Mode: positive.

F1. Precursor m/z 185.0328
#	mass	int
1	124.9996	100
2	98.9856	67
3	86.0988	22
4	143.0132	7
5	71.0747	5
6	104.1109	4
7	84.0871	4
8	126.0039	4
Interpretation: Tentatively Glutamine, NC(=O)CCC(N)C(=O)O (C5H10N2O3, [M+K]+). This ion alone may not settle the call. Estimated probability 0.68. tR 0.2 min.

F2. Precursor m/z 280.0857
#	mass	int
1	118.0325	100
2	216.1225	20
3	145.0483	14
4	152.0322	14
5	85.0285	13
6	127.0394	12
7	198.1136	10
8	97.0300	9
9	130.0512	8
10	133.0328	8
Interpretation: Losses from the precursor: C6H10O5 to 118.0325. Ion C10H18NO6S+, likely [M+H]+ of C10H17NO6S; structure open. Estimated probability 0.75. tR 0.3 min.
Ranked candidates for C10H17NO6S [M+H]+: desulfosinigrin, C=CCC(=NO)SC1OC(CO)C(O)C(O)C1O, p=0.23; none of these, p=0.77

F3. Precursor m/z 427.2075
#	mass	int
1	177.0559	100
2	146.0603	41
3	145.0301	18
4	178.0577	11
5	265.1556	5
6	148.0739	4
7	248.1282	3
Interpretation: Assigned ions: 177.0559 C10H9O3+, 146.0603 C9H8NO+, 145.0301 C9H5O2+. Ion C20H31N2O8+, likely [M+H]+ of C20H30N2O8; structure open. Estimated probability 0.90. tR 0.7 min.
Ranked candidates for C20H30N2O8 [M+H]+: COc1cc(C=CC(=O)NCCCCNCC(=O)C(O)C(O)C(O)CO)ccc1O (in silico), p=0.21; none of these, p=0.79

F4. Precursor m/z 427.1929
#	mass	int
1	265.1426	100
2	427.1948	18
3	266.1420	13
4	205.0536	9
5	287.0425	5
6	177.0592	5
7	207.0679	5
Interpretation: Best ion formula, uncertain: C19H32NaO9+. A better scan would help confirm this. Estimated probability 0.77. tR 3.7 min.

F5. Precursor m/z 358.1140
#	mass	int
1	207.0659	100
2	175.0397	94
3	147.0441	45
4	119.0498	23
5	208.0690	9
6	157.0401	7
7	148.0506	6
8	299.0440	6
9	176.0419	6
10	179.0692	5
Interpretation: Fragments: 207.0659 C11H11O4+, 175.0397 C10H7O3+, 147.0441 C9H7O2+, 119.0498 C8H7O+. Tentatively Sinapoyl malate, COc1cc(C=CC(=O)OC(CC(=O)O)C(=O)O)cc(OC)c1O (C15H16O9, [M+NH4]+). Estimated probability 0.52. tR 3.8 min.
Ranked candidates: Sinapoyl malate, COc1cc(C=CC(=O)OC(CC(=O)O)C(=O)O)cc(OC)c1O as [M+NH4]+, p=0.52; COc1cc(C=CC(=O)OCCOCCO[N+](=O)[O-])cc(OC)c1O as [M+H]+ (in silico), p=0.04; none of these, p=0.44

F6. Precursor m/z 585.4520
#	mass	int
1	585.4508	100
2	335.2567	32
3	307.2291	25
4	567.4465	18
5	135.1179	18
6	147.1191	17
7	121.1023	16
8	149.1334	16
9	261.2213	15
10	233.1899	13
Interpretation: Fragment formulas: 567.4465 C37H59O4+, 307.2291 C19H31O3+. The ion is C37H61O5+. Estimated probability 1.00. tR 9.2 min.

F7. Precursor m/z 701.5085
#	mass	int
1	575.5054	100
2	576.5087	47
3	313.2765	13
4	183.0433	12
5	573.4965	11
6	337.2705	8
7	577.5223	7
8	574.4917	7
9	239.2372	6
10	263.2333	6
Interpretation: Peaks explained: 577.5223 C37H69O4+, 575.5054 C37H67O4+, 313.2765 C19H37O3+, 239.2372 C16H31O+, 183.0433 C5H12O5P+. [M+H]+ of C39H73O8P; a weak lead is 1-palmitoyl-2-linoleoyl-glycero-3-phosphoethanol, CCCCCC=CCC=CCCCCCCCC(=O)OC(COC(=O)CCCCCCCCCCCCCCC)COP(=O)(O)OCC or something close to it. Estimated probability 0.55. tR 10.4 min.
Ranked candidates for C39H73O8P [M+H]+: 1-palmitoyl-2-linoleoyl-glycero-3-phosphoethanol, CCCCCC=CCC=CCCCCCCCC(=O)OC(COC(=O)CCCCCCCCCCCCCCC)COP(=O)(O)OCC, p=0.55; CCCCCC=CCC=CCCCCCCCC(=O)OCC(COP(=O)(O)OCC)OC(=O)CCCCCCCCCCCCCCC, p=0.13; CCCCCC=CCC=CCCCCCCCC(=O)OC(COC(=O)C(C)CCCCCCCCCCCCC)COP(=O)(O)OCC, p=0.03; none of these, p=0.29

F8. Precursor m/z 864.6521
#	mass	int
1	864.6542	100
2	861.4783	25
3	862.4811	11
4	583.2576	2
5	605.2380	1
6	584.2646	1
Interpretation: The ion is C48H91NNaO10+. This ion alone may not settle the call. tR 11.3 min.

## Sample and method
Source given for the study: food metagenome
MS platform: maXis
Run details: method: dilution 1x; material: mustard greens
Title: GFOP - subsets - Qemistree
Accession: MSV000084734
